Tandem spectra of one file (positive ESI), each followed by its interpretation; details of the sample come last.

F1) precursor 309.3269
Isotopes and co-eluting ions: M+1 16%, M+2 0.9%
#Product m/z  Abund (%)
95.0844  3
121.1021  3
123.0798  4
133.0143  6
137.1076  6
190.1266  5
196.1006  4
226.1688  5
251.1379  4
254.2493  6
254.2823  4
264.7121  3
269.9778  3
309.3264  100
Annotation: No formula scored well. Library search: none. tR 1388 s. Energy setting: 15.

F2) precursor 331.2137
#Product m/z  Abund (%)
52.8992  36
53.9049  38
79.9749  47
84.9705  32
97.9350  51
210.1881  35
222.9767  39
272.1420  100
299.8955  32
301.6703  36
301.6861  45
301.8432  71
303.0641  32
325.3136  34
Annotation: Precursor loses C3H9N to 272.1420. No formula scored well. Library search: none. tR 1382 s. Energy setting: 15.

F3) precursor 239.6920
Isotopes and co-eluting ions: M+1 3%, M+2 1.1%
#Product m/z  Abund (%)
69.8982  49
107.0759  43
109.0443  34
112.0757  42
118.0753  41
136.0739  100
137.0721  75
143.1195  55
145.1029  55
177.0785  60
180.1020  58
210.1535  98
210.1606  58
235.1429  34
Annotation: No formula scored well. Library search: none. tR 1373 s. Energy setting: 15.

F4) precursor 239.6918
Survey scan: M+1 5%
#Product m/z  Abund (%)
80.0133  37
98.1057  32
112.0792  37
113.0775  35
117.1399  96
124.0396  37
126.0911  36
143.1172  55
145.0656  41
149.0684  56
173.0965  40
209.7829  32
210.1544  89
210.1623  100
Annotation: No formula scored well. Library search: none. tR 1383 s. Energy setting: 15.

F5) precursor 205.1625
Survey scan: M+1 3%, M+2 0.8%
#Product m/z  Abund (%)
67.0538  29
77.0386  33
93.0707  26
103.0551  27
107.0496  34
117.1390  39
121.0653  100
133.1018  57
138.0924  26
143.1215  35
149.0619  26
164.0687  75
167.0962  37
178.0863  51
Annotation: No formula scored well. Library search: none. tR 1384 s. Energy setting: 15.

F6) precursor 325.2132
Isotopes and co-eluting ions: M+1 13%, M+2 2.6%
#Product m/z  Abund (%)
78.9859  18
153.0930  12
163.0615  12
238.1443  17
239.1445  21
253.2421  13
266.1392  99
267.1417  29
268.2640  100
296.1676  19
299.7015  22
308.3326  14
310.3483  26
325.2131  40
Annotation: Precursor loses C3H9N to 266.1392. No formula scored well. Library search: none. tR 1390 s. Energy setting: 15.

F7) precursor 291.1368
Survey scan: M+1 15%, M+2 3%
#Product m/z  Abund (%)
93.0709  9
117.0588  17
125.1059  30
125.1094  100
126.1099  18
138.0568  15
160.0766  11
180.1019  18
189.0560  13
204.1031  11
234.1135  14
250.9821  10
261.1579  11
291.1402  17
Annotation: Fragments with one fitting formula: 93.0709 C7H9+. No formula scored well. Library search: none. tR 1381 s. Energy setting: 15.

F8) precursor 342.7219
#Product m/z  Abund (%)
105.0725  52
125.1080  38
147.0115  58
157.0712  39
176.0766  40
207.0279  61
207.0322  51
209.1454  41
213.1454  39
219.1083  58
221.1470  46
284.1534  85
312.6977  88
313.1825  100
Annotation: Fragments with one fitting formula: 125.1080 C7H13N2+. No formula scored well. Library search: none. The spectrum may be mixed. tR 1378 s. Energy setting: 15.

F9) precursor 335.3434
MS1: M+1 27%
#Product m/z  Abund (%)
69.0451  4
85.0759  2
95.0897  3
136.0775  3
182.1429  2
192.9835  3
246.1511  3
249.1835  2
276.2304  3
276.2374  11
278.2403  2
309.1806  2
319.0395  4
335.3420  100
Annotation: Fragments with one fitting formula: 85.0759 C4H9N2+, 69.0451 C3H5N2+. No formula scored well. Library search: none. tR 1379 s. Energy setting: 15.

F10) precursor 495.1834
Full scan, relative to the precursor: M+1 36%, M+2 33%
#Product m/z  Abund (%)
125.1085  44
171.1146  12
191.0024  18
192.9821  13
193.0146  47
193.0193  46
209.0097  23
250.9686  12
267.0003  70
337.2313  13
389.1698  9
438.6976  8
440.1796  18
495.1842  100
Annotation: Fragments with one fitting formula: 125.1085 C7H13N2+. No formula scored well. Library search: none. tR 1383 s. Energy setting: 15.

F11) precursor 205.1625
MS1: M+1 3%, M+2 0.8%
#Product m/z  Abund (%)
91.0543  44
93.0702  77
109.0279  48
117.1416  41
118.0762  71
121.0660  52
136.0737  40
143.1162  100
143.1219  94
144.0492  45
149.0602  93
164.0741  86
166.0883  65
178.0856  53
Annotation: No formula scored well. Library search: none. tR 1383 s. Energy setting: 15.

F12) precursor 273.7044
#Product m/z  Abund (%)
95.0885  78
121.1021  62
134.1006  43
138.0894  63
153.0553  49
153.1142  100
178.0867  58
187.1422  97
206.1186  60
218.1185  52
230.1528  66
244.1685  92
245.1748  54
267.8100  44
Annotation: No formula scored well. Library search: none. The spectrum may be mixed. tR 1389 s. Energy setting: 15.

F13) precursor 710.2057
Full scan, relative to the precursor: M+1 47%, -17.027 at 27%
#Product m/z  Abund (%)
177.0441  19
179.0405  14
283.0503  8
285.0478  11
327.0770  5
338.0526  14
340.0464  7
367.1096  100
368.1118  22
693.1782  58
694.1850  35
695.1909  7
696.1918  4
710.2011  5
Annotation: Precursor loses NH3 to 693.1782. Formula candidates: C30H36N3O17+, score 0.26. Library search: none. tR 1375 s. Energy setting: 15.

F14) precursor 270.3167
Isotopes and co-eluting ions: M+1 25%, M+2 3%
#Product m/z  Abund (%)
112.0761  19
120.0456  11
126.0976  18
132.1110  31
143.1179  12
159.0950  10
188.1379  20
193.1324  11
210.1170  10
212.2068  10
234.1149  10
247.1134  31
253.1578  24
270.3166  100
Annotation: No formula scored well. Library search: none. tR 1379 s. Energy setting: 15.

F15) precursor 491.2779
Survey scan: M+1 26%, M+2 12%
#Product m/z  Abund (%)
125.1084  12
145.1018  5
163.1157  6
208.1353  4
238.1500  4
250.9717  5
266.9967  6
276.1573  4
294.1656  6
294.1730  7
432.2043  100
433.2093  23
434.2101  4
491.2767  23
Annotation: Precursor loses C3H9N to 432.2043. Fragments with one fitting formula: 125.1084 C7H13N2+. No formula scored well. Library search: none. tR 1376 s. Energy setting: 15.

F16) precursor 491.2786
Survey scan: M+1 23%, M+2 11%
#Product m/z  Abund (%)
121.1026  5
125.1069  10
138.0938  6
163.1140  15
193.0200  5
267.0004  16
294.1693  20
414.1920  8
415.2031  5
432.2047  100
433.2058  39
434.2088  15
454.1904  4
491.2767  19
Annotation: Precursor loses C3H9N to 432.2047. Fragments with one fitting formula: 121.1026 C9H13+. No formula scored well. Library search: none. tR 1387 s. Energy setting: 15.

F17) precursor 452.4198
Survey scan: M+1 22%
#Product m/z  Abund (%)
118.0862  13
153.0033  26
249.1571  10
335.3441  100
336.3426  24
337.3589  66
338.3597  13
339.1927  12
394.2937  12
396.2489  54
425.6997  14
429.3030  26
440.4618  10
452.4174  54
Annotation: Fragments with one fitting formula: 118.0862 C5H12NO2+. No formula scored well. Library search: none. tR 1385 s. Energy setting: 15.

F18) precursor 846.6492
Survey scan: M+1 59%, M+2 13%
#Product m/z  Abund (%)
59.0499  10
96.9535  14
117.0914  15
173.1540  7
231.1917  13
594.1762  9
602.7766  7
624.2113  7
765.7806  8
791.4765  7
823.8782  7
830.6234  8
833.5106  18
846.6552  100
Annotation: Fragments with one fitting formula: 59.0499 C3H7O+. No formula scored well. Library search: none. tR 1377 s. Energy setting: 15.

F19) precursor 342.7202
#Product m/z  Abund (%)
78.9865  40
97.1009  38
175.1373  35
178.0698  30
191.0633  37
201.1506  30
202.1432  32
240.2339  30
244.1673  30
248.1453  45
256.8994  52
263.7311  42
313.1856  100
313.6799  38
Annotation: Fragments with one fitting formula: 97.1009 C7H13+. No formula scored well. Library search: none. The spectrum may be mixed. tR 1389 s. Energy setting: 15.

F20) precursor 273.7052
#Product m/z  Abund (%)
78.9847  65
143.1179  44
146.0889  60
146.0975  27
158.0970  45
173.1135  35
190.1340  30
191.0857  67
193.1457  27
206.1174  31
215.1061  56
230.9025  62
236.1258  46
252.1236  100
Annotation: No formula scored well. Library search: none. The spectrum may be mixed. tR 1380 s. Energy setting: 15.

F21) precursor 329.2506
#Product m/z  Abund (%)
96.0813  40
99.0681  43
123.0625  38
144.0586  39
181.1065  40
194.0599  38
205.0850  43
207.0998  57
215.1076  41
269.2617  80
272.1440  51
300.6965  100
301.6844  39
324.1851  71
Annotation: Fragments with one fitting formula: 96.0813 C6H10N+. No formula scored well. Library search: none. The spectrum may be mixed. tR 1381 s. Energy setting: 15.

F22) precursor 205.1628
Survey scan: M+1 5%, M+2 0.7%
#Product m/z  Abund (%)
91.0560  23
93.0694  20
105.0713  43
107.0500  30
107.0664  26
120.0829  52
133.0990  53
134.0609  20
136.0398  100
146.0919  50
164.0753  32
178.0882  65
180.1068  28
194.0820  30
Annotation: No formula scored well. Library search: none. tR 1373 s. Energy setting: 15.

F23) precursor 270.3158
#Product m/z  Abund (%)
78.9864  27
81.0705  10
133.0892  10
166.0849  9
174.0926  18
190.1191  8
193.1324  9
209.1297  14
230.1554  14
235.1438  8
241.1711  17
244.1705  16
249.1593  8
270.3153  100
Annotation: No formula scored well. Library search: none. The spectrum may be mixed. tR 1390 s. Energy setting: 15.

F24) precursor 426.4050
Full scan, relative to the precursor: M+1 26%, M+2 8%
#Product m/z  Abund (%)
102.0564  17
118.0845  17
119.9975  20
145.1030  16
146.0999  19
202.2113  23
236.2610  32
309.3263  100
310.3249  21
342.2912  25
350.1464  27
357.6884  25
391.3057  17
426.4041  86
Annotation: Fragments with one fitting formula: 118.0845 C5H12NO2+, 102.0564 C4H8NO2+. No formula scored well. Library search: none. tR 1385 s. Energy setting: 15.

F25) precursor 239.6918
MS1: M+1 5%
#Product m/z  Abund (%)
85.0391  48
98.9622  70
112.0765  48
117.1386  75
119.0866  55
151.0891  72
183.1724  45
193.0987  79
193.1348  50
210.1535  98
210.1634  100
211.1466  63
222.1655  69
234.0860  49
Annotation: No formula scored well. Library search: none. tR 1383 s. Energy setting: 15.

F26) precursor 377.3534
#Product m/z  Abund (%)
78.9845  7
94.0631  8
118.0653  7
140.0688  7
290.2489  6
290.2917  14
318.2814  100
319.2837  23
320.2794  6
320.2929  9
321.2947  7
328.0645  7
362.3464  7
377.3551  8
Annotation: Precursor loses C3H9N to 318.2814. No formula scored well. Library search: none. The spectrum may be mixed. tR 1378 s. Energy setting: 15.

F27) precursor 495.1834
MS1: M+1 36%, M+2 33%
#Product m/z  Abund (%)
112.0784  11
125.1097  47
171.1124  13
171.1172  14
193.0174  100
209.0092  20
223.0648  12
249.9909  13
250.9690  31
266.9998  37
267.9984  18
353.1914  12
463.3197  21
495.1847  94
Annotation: No formula scored well. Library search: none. tR 1384 s. Energy setting: 15.

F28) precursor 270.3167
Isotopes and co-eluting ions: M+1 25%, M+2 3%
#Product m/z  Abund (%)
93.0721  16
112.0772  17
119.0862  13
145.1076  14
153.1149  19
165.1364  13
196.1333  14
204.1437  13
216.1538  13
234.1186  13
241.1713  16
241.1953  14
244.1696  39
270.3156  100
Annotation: No formula scored well. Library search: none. tR 1379 s. Energy setting: 15.

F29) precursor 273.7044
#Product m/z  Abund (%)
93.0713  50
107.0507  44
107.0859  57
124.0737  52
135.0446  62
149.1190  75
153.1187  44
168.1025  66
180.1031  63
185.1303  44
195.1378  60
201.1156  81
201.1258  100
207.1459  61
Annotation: No formula scored well. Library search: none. The spectrum may be mixed. tR 1390 s. Energy setting: 15.

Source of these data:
Instrument: Waters SYNAPT G2-S
